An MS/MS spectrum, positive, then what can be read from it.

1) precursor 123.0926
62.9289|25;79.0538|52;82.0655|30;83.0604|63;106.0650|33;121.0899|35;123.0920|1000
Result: Tentative composition C7H11N2+. A better scan would help confirm this. It comes off at 1235 s.
Fragment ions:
79.0538 = C6H7+
82.0655 = C5H8N+
83.0604 = C4H7N2+
106.0650 = C7H8N+

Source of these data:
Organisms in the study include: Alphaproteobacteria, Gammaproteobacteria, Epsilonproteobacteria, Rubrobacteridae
MS platform: maXis
Method: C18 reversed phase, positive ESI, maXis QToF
Material: bacterial cells
Extract: acetone extract of biomass
Project: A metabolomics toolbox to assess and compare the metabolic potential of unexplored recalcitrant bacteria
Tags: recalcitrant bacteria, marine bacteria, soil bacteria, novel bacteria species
